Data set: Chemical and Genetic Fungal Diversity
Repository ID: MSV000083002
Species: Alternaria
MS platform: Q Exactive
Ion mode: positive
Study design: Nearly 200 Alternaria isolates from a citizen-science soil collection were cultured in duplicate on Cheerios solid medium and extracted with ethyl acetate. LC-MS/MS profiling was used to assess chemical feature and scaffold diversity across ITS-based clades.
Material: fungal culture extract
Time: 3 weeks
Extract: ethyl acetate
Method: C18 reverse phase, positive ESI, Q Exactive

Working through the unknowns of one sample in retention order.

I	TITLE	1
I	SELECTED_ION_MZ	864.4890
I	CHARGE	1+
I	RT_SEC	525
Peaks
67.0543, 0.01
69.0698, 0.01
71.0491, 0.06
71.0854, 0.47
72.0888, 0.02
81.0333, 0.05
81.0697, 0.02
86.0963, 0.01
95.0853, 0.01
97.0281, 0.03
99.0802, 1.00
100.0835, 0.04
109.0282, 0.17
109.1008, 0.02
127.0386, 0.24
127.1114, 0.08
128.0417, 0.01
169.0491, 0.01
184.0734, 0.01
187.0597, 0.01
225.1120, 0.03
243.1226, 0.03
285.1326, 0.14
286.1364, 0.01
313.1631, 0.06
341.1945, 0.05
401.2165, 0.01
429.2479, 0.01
Fragments with one fitting formula: 127.1114 C8H15O+, 127.0386 C6H7O3+, 109.0282 C6H5O2+, 99.0802 C6H11O+, 71.0854 C5H11+, 71.0491 C4H7O+.

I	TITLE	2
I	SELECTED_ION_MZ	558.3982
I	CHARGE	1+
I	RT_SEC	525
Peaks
57.0700, 0.14 = C4H9+
67.0542, 0.47 = C5H7+
69.0698, 0.25 = C5H9+
81.0697, 0.77 = C6H9+
83.0853, 0.29 = C6H11+
93.0698, 0.23 = C7H9+
95.0853, 1.00 = C7H11+
97.1009, 0.16 = C7H13+
107.0852, 0.22 = C8H11+
109.1009, 0.58 = C8H13+
121.1010, 0.31 = C9H13+
123.1165, 0.27 = C9H15+
133.1008, 0.15 = C10H13+
135.1165, 0.30 = C10H15+
137.1322, 0.17 = C10H17+
149.1317, 0.20 = C11H17+
163.0753, 0.21 = C10H11O2+
163.1475, 0.14 = C12H19+
179.0696, 0.16 = C10H11O3+
181.0490, 0.22 = C9H9O4+
207.0645, 0.17 = C11H11O4+
209.0800, 0.14 = C11H13O4+
253.0696, 0.46 = C12H13O6+
263.1263, 0.18 = C15H19O4+
309.1324, 0.17
317.2813, 0.25
439.2674, 0.17
558.3975, 0.16 = C30H56NO8+ (precursor)
Likely formula C30H52O8 ([M+NH4]+, ion C30H56NO8+). Estimated probability 0.90.

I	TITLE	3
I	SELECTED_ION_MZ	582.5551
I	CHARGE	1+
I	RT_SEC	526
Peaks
57.0700, 0.02
72.0806, 0.02
81.0697, 0.03
84.0805, 0.02
102.0911, 0.06 = C5H12NO+
115.0386, 0.01
123.1165, 0.07 = C9H15+
127.1114, 0.05 = C8H15O+
184.1691, 1.00 = C11H22NO+
185.1725, 0.06
311.2934, 0.09 = C20H39O2+
312.2964, 0.01
368.3509, 0.19 = C23H46NO2+
369.3541, 0.03
382.3665, 0.05 = C24H48NO2+
439.4244, 0.01
456.4521, 0.01
564.5444, 0.02
565.5296, 0.02
582.5544, 0.65 = C35H72N3O3+ (precursor)
Tentative composition C35H72N3O3+. A better scan would help confirm this. Estimated probability 0.72.

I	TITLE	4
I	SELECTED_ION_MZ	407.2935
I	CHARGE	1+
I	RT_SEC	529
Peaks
55.0544, 0.17 = C4H7+
57.0700, 0.20 = C4H9+
69.0698, 0.92 = C5H9+
81.0697, 0.21 = C6H9+
83.0853, 0.72 = C6H11+
95.0853, 0.28 = C7H11+
107.0853, 0.22 = C8H11+
109.1009, 0.20 = C8H13+
119.0851, 0.15 = C9H11+
121.1008, 0.16 = C9H13+
133.1008, 0.18 = C10H13+
135.1165, 0.11 = C10H15+
154.0495, 1.00
168.0651, 0.11
173.0956, 0.37 = C12H13O+
187.0750, 0.11 = C12H11O2+
187.1111, 0.12 = C13H15O+
199.1112, 0.20 = C14H15O+
203.1792, 0.15 = C15H23+
210.1120, 0.70
211.1121, 0.18 = C15H15O+ (C13H24O lost)
225.1264, 0.11 = C16H17O+ (C12H22O lost)
239.1424, 0.13 = C17H19O+ (C11H20O lost)
247.1477, 0.17 = C19H19+ (C9H20O2 lost)
265.1580, 0.13 = C19H21O+ (C9H18O lost)
371.2719, 0.13 = C28H35+ (2 H2O lost)
389.2834, 0.17 = C28H37O+ (H2O lost)
407.2931, 0.97 = C28H39O2+ (precursor)
Likely formula C28H38O2 ([M+H]+, ion C28H39O2+). A better scan would help confirm this. Estimated probability 0.74.

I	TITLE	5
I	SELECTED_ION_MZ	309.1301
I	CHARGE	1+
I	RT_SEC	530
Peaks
55.0544, 0.04 = C4H7+
57.0700, 0.10 = C4H9+
67.0542, 0.03 = C5H7+
69.0698, 0.11 = C5H9+
71.0854, 0.07 = C5H11+
81.0697, 0.08 = C6H9+
83.0853, 0.12 = C6H11+
85.1009, 0.04 = C6H13+
93.0697, 0.04 = C7H9+
95.0853, 0.10 = C7H11+
97.0647, 0.03 = C6H9O+
97.1010, 0.13 = C7H13+
100.0755, 0.04
107.0854, 0.04 = C8H11+
109.1009, 0.07 = C8H13+
111.0802, 0.03 = C7H11O+ (C7H11NaO5 lost)
111.1165, 0.06 = C8H15+ (C6H7NaO6 lost)
114.0910, 0.04
121.1011, 0.05 = C9H13+ (C5H9NaO6 lost)
123.1164, 0.04 = C9H15+ (C5H7NaO6 lost)
125.0958, 0.03 = C8H13O+ (C6H9NaO5 lost)
128.1068, 0.03
135.1166, 0.06 = C10H15+ (C4H7NaO6 lost)
149.1319, 0.04 = C11H17+ (C3H5NaO6 lost)
231.0646, 0.03
275.2732, 0.06
293.2834, 0.06
309.1299, 1.00 = C14H22NaO6+ (precursor)
Tentative composition C14H22NaO6+. A better scan would help confirm this. Estimated probability 0.73.

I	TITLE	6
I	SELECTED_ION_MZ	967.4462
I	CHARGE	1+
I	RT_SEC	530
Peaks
71.0854, 0.19 = C5H11+
81.0333, 0.06 = C5H5O+
85.0282, 0.19 = C4H5O2+
97.0282, 0.04 = C5H5O2+
99.0438, 0.02 = C5H7O2+
99.0802, 0.19 = C6H11O+
109.0281, 0.29 = C6H5O2+
111.0437, 0.01 = C6H7O2+
125.0206, 0.04 = C4H6NaO3+
127.0386, 0.16 = C6H7O3+
139.0386, 0.02 = C7H7O3+
169.0491, 0.05 = C8H9O4+
211.0596, 0.03 = C10H11O5+
307.1137, 0.01 = C14H20NaO6+
349.1244, 0.03 = C16H22NaO7+
409.1450, 0.02 = C18H26NaO9+
483.2180, 0.01 = C22H36NaO10+
507.2177, 0.01 = C24H36NaO10+
525.2286, 0.02
693.2702, 0.02 = C32H46NaO15+
767.3409, 0.03
791.3427, 0.02 = C38H56NaO16+ (C8H16O4 lost)
823.4064, 0.02
851.3627, 0.09 = C40H60NaO18+ (C6H12O2 lost)
852.3651, 0.02
907.4259, 0.10 = C44H68NaO18+ (C2H4O2 lost)
908.4293, 0.02
967.4467, 1.00 = C46H72NaO20+ (precursor)
Tentative composition C46H72NaO20+. Estimated probability 0.64.

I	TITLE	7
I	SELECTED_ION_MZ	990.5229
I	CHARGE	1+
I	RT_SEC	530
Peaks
69.0697, 0.05 = C5H9+
71.0855, 0.16 = C5H11+
81.0334, 0.06 = C5H5O+
81.0696, 0.15 = C6H9+
85.0282, 1.00 = C4H5O2+
86.0961, 0.04
93.0697, 0.05 = C7H9+
95.0853, 0.17 = C7H11+
97.0284, 0.04 = C5H5O2+
99.0802, 0.30 = C6H11O+
107.0853, 0.06 = C8H11+
109.0281, 1.00 = C6H5O2+
109.1010, 0.12 = C8H13+
121.1007, 0.04
127.0386, 0.43 = C6H7O3+
135.0799, 0.04
135.1164, 0.04 = C10H15+
169.0490, 0.36 = C8H9O4+
173.1539, 0.04
184.0727, 0.20 = C9H12O4+•
211.0596, 0.35 = C10H11O5+
339.2893, 0.12 = C21H39O3+
443.2245, 0.04
578.5176, 0.04
609.2639, 0.11
631.4889, 0.12
680.3077, 0.05
990.5186, 0.22 = C48H80NO20+ (precursor)
Tentative composition C48H80NO20+. Estimated probability 0.51.

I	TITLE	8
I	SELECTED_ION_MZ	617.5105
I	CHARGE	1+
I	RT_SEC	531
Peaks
55.0544, 0.16 = C4H7+
57.0700, 0.18 = C4H9+
67.0542, 0.57 = C5H7+
69.0698, 0.37 = C5H9+
79.0541, 0.15 = C6H7+
81.0697, 0.79 = C6H9+
83.0853, 0.35 = C6H11+
93.0697, 0.32 = C7H9+
95.0853, 0.82 = C7H11+
97.1009, 0.23 = C7H13+
105.0695, 0.13 = C8H9+
107.0853, 0.29 = C8H11+
109.1009, 0.46 = C8H13+
119.0852, 0.16 = C9H11+
121.1009, 0.41 = C9H13+
123.1165, 0.26 = C9H15+
133.1010, 0.18 = C10H13+
135.1166, 0.37 = C10H15+
145.1008, 0.14 = C11H13+
147.1163, 0.16 = C11H15+
149.1319, 0.23 = C11H17+
163.1478, 0.14 = C12H19+
173.1320, 0.13 = C13H17+
261.2206, 0.43 = C18H29O+
335.2570, 0.32 = C21H35O3+
339.2881, 0.50 = C21H39O3+
599.5023, 0.26 = C39H67O4+ (H2O lost)
617.5142, 1.00 = C39H69O5+ (precursor)
Tentative composition C39H69O5+.

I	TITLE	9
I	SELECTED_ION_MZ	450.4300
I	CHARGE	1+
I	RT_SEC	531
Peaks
55.0547, 0.02
57.0701, 0.06 = C4H9+
67.0544, 0.02
69.0698, 0.13 = C5H9+
71.0855, 0.04
72.0442, 0.04
81.0698, 0.07 = C6H9+
83.0854, 0.04 = C6H11+
84.0807, 0.05 = C5H10N+
87.0439, 0.05 = C4H7O2+
95.0854, 0.04
102.0911, 0.29 = C5H12NO+
107.0854, 0.02
109.1008, 0.04 = C8H13+
110.0963, 0.05 = C7H12N+
123.1166, 0.04 = C9H15+
128.1067, 0.48 = C7H14NO+
189.0909, 0.02
267.1745, 0.02
311.2936, 0.77 = C20H39O2+ (C9H17N lost)
312.2975, 0.10
368.3511, 1.00 = C23H46NO2+ (C6H10 lost)
369.3548, 0.16
391.2970, 0.03
394.3666, 0.68 = C25H48NO2+ (C4H8 lost)
395.3709, 0.11
409.3080, 0.08
450.4293, 0.23 = C29H56NO2+ (precursor)
Composition C29H56NO2+; not identified further. A better scan would help confirm this. Estimated probability 0.91.

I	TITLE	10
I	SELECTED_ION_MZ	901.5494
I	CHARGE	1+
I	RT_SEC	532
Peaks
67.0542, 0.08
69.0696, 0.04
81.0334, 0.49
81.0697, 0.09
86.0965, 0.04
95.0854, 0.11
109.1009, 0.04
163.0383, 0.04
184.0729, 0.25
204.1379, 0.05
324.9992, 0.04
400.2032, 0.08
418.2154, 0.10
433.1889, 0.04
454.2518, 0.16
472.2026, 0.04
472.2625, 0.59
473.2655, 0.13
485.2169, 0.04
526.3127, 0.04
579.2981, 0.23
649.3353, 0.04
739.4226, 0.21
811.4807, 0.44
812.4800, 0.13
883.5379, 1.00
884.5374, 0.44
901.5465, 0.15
Mass differences fit H2O to 883.5379. Fragments with one fitting formula: 95.0854 C7H11+, 81.0697 C6H9+, 81.0334 C5H5O+, 67.0542 C5H7+.

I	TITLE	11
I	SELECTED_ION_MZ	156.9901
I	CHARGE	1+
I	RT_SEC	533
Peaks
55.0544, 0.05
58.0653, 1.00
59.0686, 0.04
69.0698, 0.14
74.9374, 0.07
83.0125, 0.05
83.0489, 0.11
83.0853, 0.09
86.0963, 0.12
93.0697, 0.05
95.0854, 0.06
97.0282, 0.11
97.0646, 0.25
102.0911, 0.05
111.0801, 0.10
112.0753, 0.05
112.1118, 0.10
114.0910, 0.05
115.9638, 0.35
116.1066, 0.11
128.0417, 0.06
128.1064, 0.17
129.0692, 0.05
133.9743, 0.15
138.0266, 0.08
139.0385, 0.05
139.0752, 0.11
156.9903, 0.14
Unknown.

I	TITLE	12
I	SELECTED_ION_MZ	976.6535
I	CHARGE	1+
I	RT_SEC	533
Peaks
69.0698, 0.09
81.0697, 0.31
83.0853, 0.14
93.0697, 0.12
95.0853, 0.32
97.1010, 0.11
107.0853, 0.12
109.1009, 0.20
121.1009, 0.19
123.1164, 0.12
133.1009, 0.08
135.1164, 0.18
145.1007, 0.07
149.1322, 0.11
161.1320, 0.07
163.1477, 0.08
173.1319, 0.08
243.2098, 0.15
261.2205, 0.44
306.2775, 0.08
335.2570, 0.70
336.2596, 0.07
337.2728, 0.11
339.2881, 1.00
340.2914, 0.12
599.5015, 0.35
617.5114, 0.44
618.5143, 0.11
Fragments with one fitting formula: 173.1319 C13H17+, 163.1477 C12H19+, 161.1320 C12H17+, 149.1322 C11H17+, 145.1007 C11H13+, 135.1164 C10H15+, 133.1009 C10H13+, 123.1164 C9H15+, 121.1009 C9H13+, 109.1009 C8H13+, 107.0853 C8H11+, 97.1010 C7H13+, 95.0853 C7H11+, 93.0697 C7H9+, 83.0853 C6H11+, 81.0697 C6H9+, 69.0698 C5H9+.

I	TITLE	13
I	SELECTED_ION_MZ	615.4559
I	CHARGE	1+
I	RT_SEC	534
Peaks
67.0542, 0.02
69.0697, 0.01
70.0001, 0.01
81.0696, 0.02
83.0855, 0.01
93.0698, 0.01
95.0852, 0.02
107.0853, 0.01
109.1008, 0.01
121.1010, 0.01
135.1166, 0.01
306.2782, 0.01
335.2179, 0.02 = C18H32NaO4+
336.2216, 0.01
337.2339, 0.52 = C18H34NaO4+
338.2370, 0.05
615.4565, 1.00 = C36H64NaO6+ (precursor)
Tentative composition C36H64NaO6+. A better scan would help confirm this. Estimated probability 0.72.

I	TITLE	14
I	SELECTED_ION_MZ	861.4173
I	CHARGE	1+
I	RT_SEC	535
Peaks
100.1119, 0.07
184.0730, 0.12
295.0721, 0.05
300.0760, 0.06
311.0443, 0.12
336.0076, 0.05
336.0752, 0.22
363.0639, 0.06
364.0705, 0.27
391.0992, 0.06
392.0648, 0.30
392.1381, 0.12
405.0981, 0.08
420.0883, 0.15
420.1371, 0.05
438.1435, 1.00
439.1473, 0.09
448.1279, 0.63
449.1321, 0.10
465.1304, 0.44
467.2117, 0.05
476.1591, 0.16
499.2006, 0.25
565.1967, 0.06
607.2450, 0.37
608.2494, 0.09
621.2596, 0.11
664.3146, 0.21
Fragments with one fitting formula: 100.1119 C6H14N+.

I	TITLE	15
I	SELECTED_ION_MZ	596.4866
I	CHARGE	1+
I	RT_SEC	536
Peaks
57.0701, 0.05 = C4H9+
62.0601, 0.06 = C2H8NO+
67.0542, 0.06 = C5H7+
69.0698, 0.03
71.0855, 0.03
81.0697, 0.19 = C6H9+
83.0854, 0.02
84.0807, 0.08 = C5H10N+
85.0647, 0.02
85.1010, 0.02
87.0439, 0.15 = C4H7O2+
89.0597, 0.03
95.0854, 0.07 = C7H11+
97.1009, 0.02
101.0234, 0.02
102.0912, 0.36 = C5H12NO+
109.1010, 0.03
123.1166, 0.43 = C9H15+
124.1201, 0.03
128.1066, 0.02
339.3247, 0.49 = C22H43O2+
340.3275, 0.05
356.3514, 0.02
396.3825, 1.00 = C25H50NO2+
397.3856, 0.12
422.3983, 0.05 = C27H52NO2+ (C8H14O4 lost)
452.1186, 0.02
596.4864, 0.45 = C35H66NO6+ (precursor)
Likely formula C35H65NO6 ([M+H]+, ion C35H66NO6+). Class: Fatty Acyls. Estimated probability 0.79.
Possible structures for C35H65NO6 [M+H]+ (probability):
- CCCCCCCCCCCCCCCCCCCC(=O)OCCN1C(C)(C)CC(OC(=O)CCC(=O)O)CC1(C)C (in silico), p=0.15
- other, p=0.85

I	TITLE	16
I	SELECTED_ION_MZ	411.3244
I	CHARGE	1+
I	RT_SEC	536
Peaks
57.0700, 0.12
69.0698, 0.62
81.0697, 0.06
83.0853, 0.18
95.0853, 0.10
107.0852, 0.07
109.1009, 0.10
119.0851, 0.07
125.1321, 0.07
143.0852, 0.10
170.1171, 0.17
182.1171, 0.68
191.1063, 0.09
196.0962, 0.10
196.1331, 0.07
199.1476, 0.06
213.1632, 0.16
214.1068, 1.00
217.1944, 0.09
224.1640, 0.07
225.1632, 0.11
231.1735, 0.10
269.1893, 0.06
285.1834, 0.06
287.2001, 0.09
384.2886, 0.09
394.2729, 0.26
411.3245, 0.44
Composition C28H43O2+; not identified further. A better scan would help confirm this. Some main peaks are unassigned, so the spectrum may be mixed.

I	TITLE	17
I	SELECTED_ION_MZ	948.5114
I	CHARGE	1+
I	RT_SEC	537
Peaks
71.0854, 0.15 = C5H11+
81.0333, 0.05 = C5H5O+
97.0281, 0.04 = C5H5O2+
99.0802, 0.29 = C6H11O+
109.0282, 1.00 = C6H5O2+
110.0313, 0.04
117.0906, 0.01
127.0387, 0.23 = C6H7O3+
139.0391, 0.06 = C7H7O3+
163.0383, 0.03
169.0490, 0.38 = C8H9O4+
170.0526, 0.02
177.0540, 0.01
211.0596, 0.03
267.1220, 0.01
327.1426, 0.01
443.2265, 0.04
948.5093, 0.11 = C46H78NO19+ (precursor)
Tentative composition C46H78NO19+. Estimated probability 0.60.

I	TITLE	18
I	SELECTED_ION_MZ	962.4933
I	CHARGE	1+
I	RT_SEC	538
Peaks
71.0854, 0.10 = C5H11+
81.0333, 0.04 = C5H5O+
97.0282, 0.05 = C5H5O2+
99.0802, 0.23 = C6H11O+
109.0282, 1.00 = C6H5O2+
110.0315, 0.03
127.0387, 0.25 = C6H7O3+
139.0387, 0.07 = C7H7O3+
141.0907, 0.01
163.0385, 0.01
169.0491, 0.27 = C8H9O4+
211.0596, 0.02
225.1114, 0.01
267.1222, 0.02
443.2265, 0.02
Tentative composition C46H76NO20+. Estimated probability 0.60.

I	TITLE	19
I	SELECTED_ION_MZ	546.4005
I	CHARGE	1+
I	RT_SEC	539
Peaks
95.0854, 0.07 = C7H11+
139.0750, 0.30 = C8H11O2+
149.0958, 0.12 = C10H13O+
161.0960, 0.07 = C11H13O+
167.0698, 0.20 = C9H11O3+
177.0890, 1.00
178.0932, 0.09
179.1063, 0.27 = C11H15O2+
185.0805, 0.97 = C9H13O4+
195.1014, 0.22 = C11H15O3+
197.1171, 0.07 = C11H17O3+
205.0856, 0.22 = C12H13O3+
207.0989, 0.40
223.0959, 0.55 = C12H15O4+
225.1111, 0.12 = C12H17O4+
241.1066, 0.15 = C12H17O5+
245.1018, 0.07 = C11H17O6+
251.0911, 0.12 = C13H15O5+
251.1639, 0.12 = C15H23O3+
253.1395, 0.08
269.1015, 0.47 = C13H17O6+
279.1585, 0.45 = C16H23O4+
283.1503, 0.09
325.1635, 0.22
325.2351, 0.06
353.2310, 0.13
427.3037, 0.06 = C24H43O6+ (C5H13NO2 lost)
455.2992, 0.08
Tentative composition C29H56NO8+. Estimated probability 0.56.
